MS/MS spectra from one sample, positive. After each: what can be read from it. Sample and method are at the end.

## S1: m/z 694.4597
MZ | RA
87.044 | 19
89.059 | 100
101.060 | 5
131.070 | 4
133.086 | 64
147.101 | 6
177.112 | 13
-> C31H68NO15+; most likely C31H64O15 as [M+NH4]+. No structure assigned. Observed at 331 s.
Peak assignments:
  87.044: C4H7O2+
  89.059: C4H9O2+
  101.060: C5H9O2+
  131.070: C6H11O3+
  133.086: C6H13O3+
  147.101: C7H15O3+
  177.112: C8H17O4+

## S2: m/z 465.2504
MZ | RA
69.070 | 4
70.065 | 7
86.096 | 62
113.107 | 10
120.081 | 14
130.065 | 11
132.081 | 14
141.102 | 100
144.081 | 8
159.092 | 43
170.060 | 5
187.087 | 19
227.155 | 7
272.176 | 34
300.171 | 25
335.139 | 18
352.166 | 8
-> Tentatively CCC(C)C(N)C(=O)NC(Cc1c[nH]c2ccccc12)C(=O)NC(Cc1ccccc1)C(=O)O or a related isomer (C26H32N4O4, [M+H]+). Observed at 333 s.
Peak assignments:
  69.070: C5H9+
  70.065: C4H8N+
  86.096: C5H12N+
  113.107: C6H13N2+
  120.081: C8H10N+
  130.065: C9H8N+
  132.081: C9H10N+
  141.102: C7H13N2O+
  144.081: C10H10N+
  159.092: C10H11N2+
  170.060: C11H8NO+
  187.087: C11H11N2O+
  227.155: C15H19N2+
  272.176: C16H22N3O+
  300.171: C17H22N3O2+
  335.139: C20H19N2O3+
  352.166: C20H22N3O3+
Ranked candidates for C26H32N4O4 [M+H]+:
  CCC(C)C(N)C(=O)NC(Cc1c[nH]c2ccccc12)C(=O)NC(Cc1ccccc1)C(=O)O (0.53)
  CC(C)CC(N)C(=O)NC(Cc1c[nH]c2ccccc12)C(=O)NC(Cc1ccccc1)C(=O)O (0.04)
  something else (0.43)

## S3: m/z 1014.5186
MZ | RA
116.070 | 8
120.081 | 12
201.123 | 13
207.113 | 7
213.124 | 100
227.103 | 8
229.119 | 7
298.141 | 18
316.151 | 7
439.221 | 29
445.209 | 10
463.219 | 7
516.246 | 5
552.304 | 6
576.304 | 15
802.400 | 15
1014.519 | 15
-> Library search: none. Formula: undetermined. Small ions: 120.081 C8H10N+, 116.070 C5H10NO2+. Observed at 328 s.

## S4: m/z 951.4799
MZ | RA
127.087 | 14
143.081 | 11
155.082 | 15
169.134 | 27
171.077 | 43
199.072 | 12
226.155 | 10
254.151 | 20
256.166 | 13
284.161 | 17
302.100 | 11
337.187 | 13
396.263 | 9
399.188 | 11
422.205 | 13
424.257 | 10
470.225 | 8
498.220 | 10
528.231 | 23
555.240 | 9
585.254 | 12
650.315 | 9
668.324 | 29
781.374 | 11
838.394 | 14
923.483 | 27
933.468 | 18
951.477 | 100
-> Best ion formula, uncertain: C52H64N8NaO8+. Another ion of the same compound would help confirm this. Observed at 331 s.
Peak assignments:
  143.081: C6H11N2O2+
  169.134: C9H17N2O+
  171.077: C7H11N2O3+
  199.072: C8H11N2O4+
  226.155: C11H20N3O2+
  254.151: C12H20N3O3+
  256.166: C12H22N3O3+
  396.263: C22H35N3NaO2+
  923.483: C51H64N8NaO7+ loss of CO
  933.468: C52H62N8NaO7+ loss of H2O
  951.477: precursor

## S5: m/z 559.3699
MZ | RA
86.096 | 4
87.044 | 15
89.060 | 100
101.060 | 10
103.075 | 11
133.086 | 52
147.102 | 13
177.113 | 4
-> Best ion formula, uncertain: C26H55O12+. Observed at 338 s.
Peak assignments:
  87.044: C4H7O2+
  89.060: C4H9O2+
  101.060: C5H9O2+
  103.075: C5H11O2+
  133.086: C6H13O3+
  147.102: C7H15O3+
  177.113: C8H17O4+

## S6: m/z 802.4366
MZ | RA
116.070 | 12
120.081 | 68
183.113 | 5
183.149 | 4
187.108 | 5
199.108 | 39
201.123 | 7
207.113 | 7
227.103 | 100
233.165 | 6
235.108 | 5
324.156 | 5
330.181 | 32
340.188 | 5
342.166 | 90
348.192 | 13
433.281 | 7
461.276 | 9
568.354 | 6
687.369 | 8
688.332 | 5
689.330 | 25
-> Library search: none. Formula: undetermined. Small ions: 120.081 C8H10N+, 116.070 C5H10NO2+. Commonly read as 120.081 (phenylalanine immonium), though other structures fit. Observed at 329 s.

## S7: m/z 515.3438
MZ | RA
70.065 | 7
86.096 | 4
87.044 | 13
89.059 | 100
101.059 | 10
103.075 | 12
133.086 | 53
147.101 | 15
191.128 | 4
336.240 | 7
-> C24H51O11+; most likely C24H50O11 as [M+H]+. No structure assigned. Class: Organooxygen compounds. Observed at 331 s.
Peak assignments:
  87.044: C4H7O2+
  89.059: C4H9O2+
  101.059: C5H9O2+
  103.075: C5H11O2+
  133.086: C6H13O3+
  147.101: C7H15O3+
  191.128: C9H19O4+

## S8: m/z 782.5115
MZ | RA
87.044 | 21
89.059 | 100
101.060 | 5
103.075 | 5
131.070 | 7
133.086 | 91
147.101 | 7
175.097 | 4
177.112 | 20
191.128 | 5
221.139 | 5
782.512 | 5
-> Best ion formula, uncertain: C35H76NO17+. Observed at 340 s.
Peak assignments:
  87.044: C4H7O2+
  89.059: C4H9O2+
  101.060: C5H9O2+
  103.075: C5H11O2+
  131.070: C6H11O3+
  133.086: C6H13O3+
  147.101: C7H15O3+
  175.097: C8H15O4+
  177.112: C8H17O4+
  191.128: C9H19O4+
  221.139: C10H21O5+
  782.512: precursor

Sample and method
Source: Burkholderia
MS platform: Orbitrap ID-X
Preparation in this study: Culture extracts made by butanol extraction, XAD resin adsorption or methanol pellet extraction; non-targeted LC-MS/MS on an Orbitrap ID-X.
Study design: Lasso peptide biosynthetic gene clusters were expressed in heterologous hosts (Burkholderia, Escherichia coli, Streptomyces coelicolor). Cultures were grown in different media and extracted with several methods, with empty-vector strains as controls.
Run details: medium: 2S4G; method: Orbitrap ID-X LC-MS/MS; extract: XAD resin
Title: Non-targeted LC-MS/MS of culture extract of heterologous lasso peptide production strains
